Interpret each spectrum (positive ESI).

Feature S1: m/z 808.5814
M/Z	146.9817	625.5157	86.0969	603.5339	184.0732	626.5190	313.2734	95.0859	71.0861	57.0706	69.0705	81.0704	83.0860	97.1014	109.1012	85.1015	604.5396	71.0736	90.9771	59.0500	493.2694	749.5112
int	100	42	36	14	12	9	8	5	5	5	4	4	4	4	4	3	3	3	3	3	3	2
C44H84NNaO8P+; most likely C44H84NO8P as [M+Na]+. No structure assigned. Likely class: Glycerophospholipids. Observed at 70.9 min.
Peak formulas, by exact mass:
- 603.5339 C37H72NaO4+
- 146.9817 C2H5NaO4P+
- 95.0859 C7H11+
- 86.0969 C5H12N+
- 81.0704 C6H9+
- 71.0861 C5H11+
- 69.0705 C5H9+
- 57.0706 C4H9+

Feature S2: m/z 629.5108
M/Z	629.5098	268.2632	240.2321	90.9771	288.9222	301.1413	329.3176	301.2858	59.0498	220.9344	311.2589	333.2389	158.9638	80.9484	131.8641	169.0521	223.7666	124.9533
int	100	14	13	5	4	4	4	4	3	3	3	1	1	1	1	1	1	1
Tentative composition C38H70NaO5+. Observed at 70.9 min.

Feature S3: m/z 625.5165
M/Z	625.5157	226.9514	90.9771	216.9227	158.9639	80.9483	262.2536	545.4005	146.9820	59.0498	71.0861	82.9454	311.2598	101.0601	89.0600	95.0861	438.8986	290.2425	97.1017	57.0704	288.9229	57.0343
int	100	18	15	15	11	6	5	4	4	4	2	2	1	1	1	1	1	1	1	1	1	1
Reads as inorganic or metal-containing ion. Observed at 70.9 min.

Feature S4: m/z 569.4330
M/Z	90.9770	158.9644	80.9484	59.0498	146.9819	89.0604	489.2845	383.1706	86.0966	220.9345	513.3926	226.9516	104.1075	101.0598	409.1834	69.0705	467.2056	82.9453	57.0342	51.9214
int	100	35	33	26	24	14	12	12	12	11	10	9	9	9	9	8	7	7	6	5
Small ions: 104.1075 C5H14NO+, 101.0598 C5H9O2+, 89.0604 C4H9O2+, 86.0966 C5H12N+, 69.0705 C5H9+, 59.0498 C3H7O+. Observed at 71.0 min.

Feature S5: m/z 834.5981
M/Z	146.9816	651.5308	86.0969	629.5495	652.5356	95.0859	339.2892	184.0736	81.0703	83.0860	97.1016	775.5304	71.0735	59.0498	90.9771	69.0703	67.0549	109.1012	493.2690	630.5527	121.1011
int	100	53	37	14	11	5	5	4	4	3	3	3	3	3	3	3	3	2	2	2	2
C46H86NNaO8P+; most likely C46H86NO8P as [M+Na]+. No structure assigned. Likely class: Glycerophospholipids. Observed at 71.0 min.
Peak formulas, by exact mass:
- 629.5495 C39H74NaO4+
- 339.2892 C21H39O3+
- 146.9816 C2H5NaO4P+
- 95.0859 C7H11+
- 86.0969 C5H12N+

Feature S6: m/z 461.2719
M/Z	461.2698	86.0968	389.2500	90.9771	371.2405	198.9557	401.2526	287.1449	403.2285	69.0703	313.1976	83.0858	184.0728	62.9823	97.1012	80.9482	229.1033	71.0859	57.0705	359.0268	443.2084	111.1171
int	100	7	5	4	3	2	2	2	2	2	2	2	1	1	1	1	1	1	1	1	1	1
Precursor loses C2H4O2 to 401.2526. Small ions: 111.1171 C8H15+, 97.1012 C7H13+, 86.0968 C5H12N+, 83.0858 C6H11+, 71.0859 C5H11+, 69.0703 C5H9+, 57.0705 C4H9+. Observed at 71.0 min.

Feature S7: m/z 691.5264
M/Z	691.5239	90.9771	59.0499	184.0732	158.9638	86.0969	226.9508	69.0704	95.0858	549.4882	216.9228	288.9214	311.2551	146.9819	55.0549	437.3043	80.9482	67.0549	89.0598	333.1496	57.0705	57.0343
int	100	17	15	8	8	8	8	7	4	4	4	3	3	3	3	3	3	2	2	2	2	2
Small ions: 95.0858 C7H11+, 89.0598 C4H9O2+, 86.0969 C5H12N+, 69.0704 C5H9+, 67.0549 C5H7+, 57.0705 C4H9+, 55.0549 C4H7+. Observed at 71.0 min.

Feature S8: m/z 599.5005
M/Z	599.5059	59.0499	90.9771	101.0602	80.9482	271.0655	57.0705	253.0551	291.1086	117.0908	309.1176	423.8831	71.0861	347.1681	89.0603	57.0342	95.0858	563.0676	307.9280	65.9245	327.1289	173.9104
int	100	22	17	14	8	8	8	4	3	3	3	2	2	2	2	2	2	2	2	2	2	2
Small ions: 101.0602 C5H9O2+, 95.0858 C7H11+, 89.0603 C4H9O2+, 71.0861 C5H11+, 57.0705 C4H9+, 57.0342 C3H5O+. Observed at 71.0 min.

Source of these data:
Sample origin: Bathymodiolus puteoserpentis
Mass spectrometer: Q Exactive
Preparation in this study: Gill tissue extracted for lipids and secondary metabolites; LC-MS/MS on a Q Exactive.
Sample metadata: material: gill tissue
Title: Bathymodiolus comp
MassIVE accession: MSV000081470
